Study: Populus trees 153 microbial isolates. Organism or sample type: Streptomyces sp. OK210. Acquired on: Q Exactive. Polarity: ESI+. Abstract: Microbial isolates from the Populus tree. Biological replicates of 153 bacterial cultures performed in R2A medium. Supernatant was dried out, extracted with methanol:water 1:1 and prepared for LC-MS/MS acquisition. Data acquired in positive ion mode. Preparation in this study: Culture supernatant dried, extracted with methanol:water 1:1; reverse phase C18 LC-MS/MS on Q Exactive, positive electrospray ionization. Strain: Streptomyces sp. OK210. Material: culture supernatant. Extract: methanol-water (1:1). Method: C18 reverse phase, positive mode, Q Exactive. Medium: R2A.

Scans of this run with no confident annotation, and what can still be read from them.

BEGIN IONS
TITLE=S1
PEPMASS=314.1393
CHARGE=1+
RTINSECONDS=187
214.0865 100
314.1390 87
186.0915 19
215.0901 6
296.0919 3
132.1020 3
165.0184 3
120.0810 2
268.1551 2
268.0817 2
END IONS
Best ion formula, uncertain: C18H20NO4+. Confidence 0.82.
Peak assignments: 186.0915 C12H12NO+; 214.0865 C13H12NO2+; 314.1390 C18H20NO4+ precursor

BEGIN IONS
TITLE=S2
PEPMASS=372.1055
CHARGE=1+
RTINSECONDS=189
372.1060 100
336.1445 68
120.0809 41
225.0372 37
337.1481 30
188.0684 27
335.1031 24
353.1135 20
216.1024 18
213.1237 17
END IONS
Ion formula C17H19NNaO7+; adduct and structure open. This ion alone may not settle the call.

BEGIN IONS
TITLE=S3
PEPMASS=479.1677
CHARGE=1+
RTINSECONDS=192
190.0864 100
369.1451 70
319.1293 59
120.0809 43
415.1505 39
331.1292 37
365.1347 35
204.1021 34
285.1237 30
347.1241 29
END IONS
Formula candidates: C22H27N2O10+ 0.59; C23H31N2O5S2+ 0.21. If right, neutral C22H26N2O10, [M+H]+. Under C22H27N2O10+: main product ions: 415.1505 C21H23N2O7+, 369.1451 C20H21N2O5+, 365.1347 C17H21N2O7+, 347.1241 C17H19N2O6+, 331.1292 C17H19N2O5+, 319.1293 C16H19N2O5+, 285.1237 C16H17N2O3+, 204.1021 C12H14NO2+, 190.0864 C11H12NO2+. Losses from the precursor: CH2O2 + H2O to 415.1505.

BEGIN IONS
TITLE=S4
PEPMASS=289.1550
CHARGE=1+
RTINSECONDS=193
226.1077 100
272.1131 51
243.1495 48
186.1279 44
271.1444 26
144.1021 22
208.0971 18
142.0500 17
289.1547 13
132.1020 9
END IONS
C16H21N2O3+; most likely C16H20N2O3 as [M+H]+. No structure assigned. Class: Carboxylic acids and derivatives. Confidence 0.95.
Peak assignments: 132.1020 C6H14NO2+; 142.0500 C6H8NO3+; 144.1021 C7H14NO2+; 186.1279 C13H16N+; 208.0971 C11H14NO3+; 243.1495 C15H19N2O+; 271.1444 C16H19N2O2+; 289.1547 C16H21N2O3+ precursor

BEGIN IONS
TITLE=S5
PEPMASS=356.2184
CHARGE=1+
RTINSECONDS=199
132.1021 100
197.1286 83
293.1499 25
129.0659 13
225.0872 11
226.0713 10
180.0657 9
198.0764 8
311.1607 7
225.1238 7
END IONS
C17H30N3O5+; most likely C17H29N3O5 as [M+H]+. No structure assigned. Confidence 0.87.
Peak assignments: 129.0659 C5H9N2O2+; 132.1021 C6H14NO2+; 180.0657 C9H10NO3+; 197.1286 C10H17N2O2+; 198.0764 C9H12NO4+; 225.0872 C10H13N2O4+; 225.1238 C11H17N2O3+; 226.0713 C10H12NO5+; 293.1499 C15H21N2O4+; 311.1607 C15H23N2O5+

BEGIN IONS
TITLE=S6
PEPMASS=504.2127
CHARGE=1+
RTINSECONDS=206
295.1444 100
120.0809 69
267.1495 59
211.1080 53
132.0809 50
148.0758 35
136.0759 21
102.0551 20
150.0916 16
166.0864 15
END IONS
Best ion formula, uncertain: C28H30N3O6+. Confidence 0.55.
Peak assignments: 102.0551 C4H8NO2+; 132.0809 C9H10N+; 136.0759 C8H10NO+; 148.0758 C9H10NO+; 150.0916 C9H12NO+; 166.0864 C9H12NO2+; 211.1080 C10H15N2O3+; 267.1495 C17H19N2O+; 295.1444 C18H19N2O2+
Structure candidates for C28H29N3O6 [M+H]+, most likely first: 12% NC(Cc1ccc(O)cc1)C(=O)N1Cc2ccccc2CC1C(=O)NC(Cc1ccc(O)cc1)C(=O)O; 88% none of these

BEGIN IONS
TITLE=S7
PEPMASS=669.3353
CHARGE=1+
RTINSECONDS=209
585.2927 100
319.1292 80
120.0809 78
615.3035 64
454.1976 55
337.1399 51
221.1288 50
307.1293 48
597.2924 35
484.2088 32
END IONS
Losses from the precursor: 3 H2O to 615.3035.

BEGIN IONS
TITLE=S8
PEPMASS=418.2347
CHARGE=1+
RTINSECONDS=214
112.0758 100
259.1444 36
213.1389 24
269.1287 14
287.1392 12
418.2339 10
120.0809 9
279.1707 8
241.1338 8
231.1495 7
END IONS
C22H32N3O5+; most likely C22H31N3O5 as [M+H]+. No structure assigned. Class: Carboxylic acids and derivatives. Confidence 0.88.
Peak assignments: 112.0758 C6H10NO+; 213.1389 C14H17N2+; 231.1495 C14H19N2O+; 241.1338 C15H17N2O+; 259.1444 C15H19N2O2+; 269.1287 C16H17N2O2+; 279.1707 C15H23N2O3+; 287.1392 C16H19N2O3+; 418.2339 C22H32N3O5+ precursor

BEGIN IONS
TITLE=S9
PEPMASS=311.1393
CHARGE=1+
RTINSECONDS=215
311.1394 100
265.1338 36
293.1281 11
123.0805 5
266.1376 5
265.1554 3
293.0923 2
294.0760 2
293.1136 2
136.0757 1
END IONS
C18H19N2O3+; most likely C18H18N2O3 as [M+H]+. No structure assigned. Confidence 0.79.
Peak assignments: 123.0805 C8H11O+; 265.1338 C17H17N2O+; 293.1281 C18H17N2O2+; 311.1394 C18H19N2O3+ precursor

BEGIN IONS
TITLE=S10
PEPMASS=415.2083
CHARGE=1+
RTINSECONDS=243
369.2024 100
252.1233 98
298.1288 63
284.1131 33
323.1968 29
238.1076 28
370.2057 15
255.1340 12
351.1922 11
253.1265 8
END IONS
C19H31N2O8+; most likely C19H30N2O8 as [M+H]+. No structure assigned. Confidence 0.86.
Peak assignments: 238.1076 C12H16NO4+; 252.1233 C13H18NO4+; 255.1340 C12H19N2O4+; 284.1131 C13H18NO6+; 298.1288 C14H20NO6+; 323.1968 C17H27N2O4+; 351.1922 C18H27N2O5+; 369.2024 C18H29N2O6+

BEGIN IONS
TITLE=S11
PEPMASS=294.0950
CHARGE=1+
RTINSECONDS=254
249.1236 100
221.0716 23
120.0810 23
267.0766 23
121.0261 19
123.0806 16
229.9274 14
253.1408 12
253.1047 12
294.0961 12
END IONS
Ion formula C12H17NNaO6+; adduct and structure open. This ion alone may not settle the call. Some main peaks are unassigned, so the spectrum may be mixed.

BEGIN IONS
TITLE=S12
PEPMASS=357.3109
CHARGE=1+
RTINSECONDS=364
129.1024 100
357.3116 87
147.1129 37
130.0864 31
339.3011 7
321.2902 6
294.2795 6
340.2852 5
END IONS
[M+H]+ of C20H40N2O3; a weak lead is Lys-C14:0, CCCCCCCCCCCCCC(=O)NC(CCCCN)C(=O)O or something close to it. Class: Carboxylic acids and derivatives. Confidence 0.64.
Peak assignments: 129.1024 C6H13N2O+; 130.0864 C6H12NO2+; 147.1129 C6H15N2O2+; 294.2795 C19H36NO+; 321.2902 C20H37N2O+; 339.3011 C20H39N2O2+; 340.2852 C20H38NO3+; 357.3116 C20H41N2O3+ precursor
Structure candidates for C20H40N2O3 [M+H]+, most likely first: 33% Lys-C14:0, CCCCCCCCCCCCCC(=O)NC(CCCCN)C(=O)O; 3% N6-myristoyl lysine, CCCCCCCCCCCCCC(=O)NCCCCC(N)C(=O)O; 64% none of these

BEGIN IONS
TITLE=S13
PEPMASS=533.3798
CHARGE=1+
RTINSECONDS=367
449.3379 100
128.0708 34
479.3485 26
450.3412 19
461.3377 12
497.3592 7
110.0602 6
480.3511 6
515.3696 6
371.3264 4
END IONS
C27H53N2O8+; most likely C27H52N2O8 as [M+H]+. No structure assigned. Confidence 0.79.
Peak assignments: 110.0602 C6H8NO+; 128.0708 C6H10NO2+; 371.3264 C21H43N2O3+; 449.3379 C26H45N2O4+; 461.3377 C27H45N2O4+; 479.3485 C27H47N2O5+; 497.3592 C27H49N2O6+; 515.3696 C27H51N2O7+

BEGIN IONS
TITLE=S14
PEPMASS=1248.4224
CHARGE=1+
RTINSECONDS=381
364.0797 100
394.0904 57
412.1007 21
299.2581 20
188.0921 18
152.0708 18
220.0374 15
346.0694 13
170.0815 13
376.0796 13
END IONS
Small ions: 170.0815 C8H12NO3+, 152.0708 C8H10NO2+.

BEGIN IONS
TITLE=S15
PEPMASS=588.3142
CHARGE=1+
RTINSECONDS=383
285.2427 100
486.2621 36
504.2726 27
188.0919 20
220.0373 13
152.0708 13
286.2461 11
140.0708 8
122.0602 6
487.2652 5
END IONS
C25H51NO12P+; most likely C25H50NO12P as [M+H]+. No structure assigned. Class: Glycerophospholipids. Confidence 0.70.
Peak assignments: 122.0602 C7H8NO+; 140.0708 C7H10NO2+; 152.0708 C8H10NO2+; 188.0919 C8H14NO4+; 220.0373 C7H11NO5P+; 285.2427 C17H33O3+; 486.2621 C24H41NO7P+; 504.2726 C24H43NO8P+

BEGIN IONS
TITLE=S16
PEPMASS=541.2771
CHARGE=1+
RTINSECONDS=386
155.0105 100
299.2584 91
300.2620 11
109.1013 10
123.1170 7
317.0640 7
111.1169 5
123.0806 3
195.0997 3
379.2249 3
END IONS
Formula candidates: C29H42NaO8+ 0.24. Small ions: 123.1170 C9H15+, 109.1013 C8H13+.

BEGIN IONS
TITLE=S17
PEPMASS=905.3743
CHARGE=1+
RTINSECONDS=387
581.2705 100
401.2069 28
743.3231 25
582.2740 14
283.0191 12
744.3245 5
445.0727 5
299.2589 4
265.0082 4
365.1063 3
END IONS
Losses from the precursor: C6H10O5 to 743.3231, C12H20O10 to 581.2705.

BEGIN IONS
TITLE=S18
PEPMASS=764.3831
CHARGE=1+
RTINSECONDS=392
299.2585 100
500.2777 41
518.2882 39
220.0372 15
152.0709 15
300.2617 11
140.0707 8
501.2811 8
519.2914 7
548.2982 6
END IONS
Small ions: 152.0709 C8H10NO2+, 140.0707 C7H10NO2+.

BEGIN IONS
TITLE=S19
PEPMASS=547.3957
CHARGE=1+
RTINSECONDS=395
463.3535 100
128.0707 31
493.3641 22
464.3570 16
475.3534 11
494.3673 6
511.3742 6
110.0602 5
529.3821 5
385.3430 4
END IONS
Best ion formula, uncertain: C28H55N2O8+. Confidence 0.75.
Peak assignments: 110.0602 C6H8NO+; 128.0707 C6H10NO2+; 385.3430 C22H45N2O3+; 463.3535 C27H47N2O4+; 475.3534 C28H47N2O4+; 493.3641 C28H49N2O5+; 511.3742 C28H51N2O6+

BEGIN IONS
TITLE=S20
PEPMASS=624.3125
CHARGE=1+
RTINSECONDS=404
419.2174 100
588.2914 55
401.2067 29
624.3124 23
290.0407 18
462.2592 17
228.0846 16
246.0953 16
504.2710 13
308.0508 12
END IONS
Formula candidates: C26H52NNaO12P+ 0.24. Losses from the precursor: 2 H2O to 588.2914, C6H10O5 to 462.2592.

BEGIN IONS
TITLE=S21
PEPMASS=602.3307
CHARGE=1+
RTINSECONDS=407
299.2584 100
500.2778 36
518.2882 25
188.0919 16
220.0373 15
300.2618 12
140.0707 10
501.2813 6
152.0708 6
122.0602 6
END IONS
Formula candidates: C26H53NO12P+ 0.40; C31H49NNaO9+ 0.15. Small ions: 152.0708 C8H10NO2+, 140.0707 C7H10NO2+, 122.0602 C7H8NO+.

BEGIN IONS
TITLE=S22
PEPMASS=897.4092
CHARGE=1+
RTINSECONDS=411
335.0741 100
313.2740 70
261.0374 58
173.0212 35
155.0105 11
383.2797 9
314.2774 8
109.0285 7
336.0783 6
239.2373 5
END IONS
Best ion formula, uncertain: C37H70O22P+. Confidence 0.61.
Peak assignments: 109.0285 C6H5O2+; 155.0105 C3H8O5P+; 173.0212 C3H10O6P+; 239.2373 C16H31O+; 261.0374 C6H14O9P+; 313.2740 C19H37O3+; 335.0741 C9H20O11P+; 383.2797 C22H39O5+
Structure candidates for C37H69O22P [M+H]+, most likely first: 37% LPIM2(16:0/0:0), CCCCCCCCCCCCCCCC(=O)OCC(O)COP(=O)(O)OC1C(OC2OC(CO)C(O)C(O)C2O)C(O)C(O)C(O)C1OC1OC(CO)C(O)C(O)C1O; 63% none of these

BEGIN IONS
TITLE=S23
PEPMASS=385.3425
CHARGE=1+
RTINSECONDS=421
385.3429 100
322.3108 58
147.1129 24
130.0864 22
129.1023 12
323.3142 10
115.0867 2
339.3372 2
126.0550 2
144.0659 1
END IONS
C22H45N2O3+; most likely C22H44N2O3 as [M+H]+. No structure assigned. Class: Carboxylic acids and derivatives. Confidence 0.99.
Peak assignments: 129.1023 C6H13N2O+; 130.0864 C6H12NO2+; 147.1129 C6H15N2O2+; 322.3108 C21H40NO+; 385.3429 C22H45N2O3+ precursor
Structure candidates for C22H44N2O3 [M+H]+, most likely first: 9% 2-amino-6-(hexadecanoylamino)hexanoic acid, CCCCCCCCCCCCCCCC(=O)NCCCCC(N)C(=O)O; 4% Lys-C16:0, CCCCCCCCCCCCCCCC(=O)NC(CCCCN)C(=O)O; 87% none of these

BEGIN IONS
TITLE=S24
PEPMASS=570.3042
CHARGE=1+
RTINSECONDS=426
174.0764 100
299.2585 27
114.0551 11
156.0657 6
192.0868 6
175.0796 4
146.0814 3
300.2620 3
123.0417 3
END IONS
Small ions: 174.0764 C7H12NO4+, 156.0657 C7H10NO3+, 114.0551 C5H8NO2+.

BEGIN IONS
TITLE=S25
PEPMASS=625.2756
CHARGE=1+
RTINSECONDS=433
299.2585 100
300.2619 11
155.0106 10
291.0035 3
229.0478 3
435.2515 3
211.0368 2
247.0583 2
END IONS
Best ion formula, uncertain: C24H51O14P2+. Class: Glycerophospholipids. Confidence 0.88.
Peak assignments: 155.0106 C3H8O5P+; 299.2585 C18H35O3+

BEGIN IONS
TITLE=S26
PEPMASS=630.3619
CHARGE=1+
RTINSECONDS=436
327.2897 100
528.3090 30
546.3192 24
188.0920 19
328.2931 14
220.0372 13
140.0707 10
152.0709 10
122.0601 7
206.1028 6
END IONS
Formula candidates: C33H53NNaO9+ 0.16. Small ions: 152.0709 C8H10NO2+, 140.0707 C7H10NO2+, 122.0601 C7H8NO+.

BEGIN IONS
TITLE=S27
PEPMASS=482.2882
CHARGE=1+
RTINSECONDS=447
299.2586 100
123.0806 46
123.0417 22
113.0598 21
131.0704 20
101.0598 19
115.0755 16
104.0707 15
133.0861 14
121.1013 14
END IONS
Small ions: 133.0861 C6H13O3+, 131.0704 C6H11O3+, 123.0806 C8H11O+, 121.1013 C9H13+, 115.0755 C6H11O2+, 113.0598 C6H9O2+, 104.0707 C4H10NO2+, 101.0598 C5H9O2+.

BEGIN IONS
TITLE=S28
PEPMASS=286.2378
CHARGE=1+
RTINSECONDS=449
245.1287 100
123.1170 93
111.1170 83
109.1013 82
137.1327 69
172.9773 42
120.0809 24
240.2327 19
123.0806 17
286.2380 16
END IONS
Best ion formula, uncertain: C16H32NO3+. Confidence 0.86.
Peak assignments: 109.1013 C8H13+; 111.1170 C8H15+; 123.0806 C8H11O+; 123.1170 C9H15+; 137.1327 C10H17+; 240.2327 C15H30NO+; 286.2380 C16H32NO3+ precursor

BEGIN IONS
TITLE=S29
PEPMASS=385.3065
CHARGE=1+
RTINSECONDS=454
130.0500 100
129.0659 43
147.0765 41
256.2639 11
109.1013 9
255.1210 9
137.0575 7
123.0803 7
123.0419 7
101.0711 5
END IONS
Best ion formula, uncertain: C21H41N2O4+. This ion alone may not settle the call. Confidence 0.50.
Peak assignments: 101.0711 C4H9N2O+; 109.1013 C8H13+; 123.0803 C8H11O+; 129.0659 C5H9N2O2+; 130.0500 C5H8NO3+; 147.0765 C5H11N2O3+; 256.2639 C16H34NO+

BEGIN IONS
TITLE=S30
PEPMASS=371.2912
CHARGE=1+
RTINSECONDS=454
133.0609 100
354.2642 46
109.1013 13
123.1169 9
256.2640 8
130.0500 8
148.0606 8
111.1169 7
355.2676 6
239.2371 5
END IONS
[M+H]+ of C20H38N2O4; probably 4-amino-2-(hexadecanoylamino)-4-oxobutanoic acid, CCCCCCCCCCCCCCCC(=O)NC(CC(N)=O)C(=O)O or a near isomer. Class: Carboxylic acids and derivatives. Confidence 0.87.
Peak assignments: 109.1013 C8H13+; 111.1169 C8H15+; 123.1169 C9H15+; 130.0500 C5H8NO3+; 133.0609 C4H9N2O3+; 148.0606 C5H10NO4+; 239.2371 C16H31O+; 256.2640 C16H34NO+; 354.2642 C20H36NO4+
Structure candidates for C20H38N2O4 [M+H]+, most likely first: 47% 4-amino-2-(hexadecanoylamino)-4-oxobutanoic acid, CCCCCCCCCCCCCCCC(=O)NC(CC(N)=O)C(=O)O; 53% none of these

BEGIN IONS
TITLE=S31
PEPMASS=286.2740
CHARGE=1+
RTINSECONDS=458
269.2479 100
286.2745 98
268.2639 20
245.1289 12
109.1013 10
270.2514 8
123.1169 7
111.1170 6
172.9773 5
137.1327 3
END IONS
Tentatively the lipid NAE 15:0 (C17H35NO2, [M+H]+). Confidence 0.71.
Peak assignments: 109.1013 C8H13+; 111.1170 C8H15+; 123.1169 C9H15+; 268.2639 C17H34NO+; 269.2479 C17H33O2+; 286.2745 C17H36NO2+ precursor

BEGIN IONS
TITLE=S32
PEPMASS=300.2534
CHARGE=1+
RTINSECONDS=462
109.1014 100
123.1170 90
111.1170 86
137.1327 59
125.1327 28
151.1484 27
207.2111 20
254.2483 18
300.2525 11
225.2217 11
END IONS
[M+H]+ of C17H33NO3; a weak lead is Gly-C15:0, CCCCCCCCCCCCCCC(=O)NCC(=O)O or something close to it. Confidence 0.51.
Peak assignments: 109.1014 C8H13+; 111.1170 C8H15+; 123.1170 C9H15+; 125.1327 C9H17+; 137.1327 C10H17+; 151.1484 C11H19+; 207.2111 C15H27+; 225.2217 C15H29O+; 254.2483 C16H32NO+; 300.2525 C17H34NO3+ precursor

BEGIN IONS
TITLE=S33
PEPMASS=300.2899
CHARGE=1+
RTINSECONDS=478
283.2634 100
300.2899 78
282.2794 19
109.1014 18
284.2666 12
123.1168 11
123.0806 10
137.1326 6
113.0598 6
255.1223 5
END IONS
C18H38NO2+; most likely C18H37NO2 as [M+H]+. No structure assigned. Confidence 0.85.
Peak assignments: 109.1014 C8H13+; 113.0598 C6H9O2+; 123.0806 C8H11O+; 123.1168 C9H15+; 137.1326 C10H17+; 282.2794 C18H36NO+; 283.2634 C18H35O2+; 300.2899 C18H38NO2+ precursor
Structure candidates for C18H37NO2 [M+H]+, most likely first: 27% Palmitoylethanolamide, CCCCCCCCCCCCCCCC(=O)NCCO; 5% 2-aminoethyl hexadecanoate, CCCCCCCCCCCCCCCC(=O)OCCN; 68% none of these

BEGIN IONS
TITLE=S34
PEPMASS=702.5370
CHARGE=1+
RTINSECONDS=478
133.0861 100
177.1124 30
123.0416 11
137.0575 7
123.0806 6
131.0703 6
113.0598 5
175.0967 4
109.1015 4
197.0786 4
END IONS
C35H76NO12+; most likely C35H72O12 as [M+NH4]+. No structure assigned. Class: Organooxygen compounds. Confidence 0.75.
Peak assignments: 113.0598 C6H9O2+; 123.0806 C8H11O+; 131.0703 C6H11O3+; 133.0861 C6H13O3+; 175.0967 C8H15O4+; 177.1124 C8H17O4+
Structure candidates for C35H72O12 [M+NH4]+, most likely first: 16% CCCCCCCCCCCCCOCCOCCOCCOCCOCCOCCOCCOCCOCCOCCOCCO; 4% CC(C)CCCCCCCCCCOCCOCCOCCOCCOCCOCCOCCOCCOCCOCCOCCO; 80% none of these
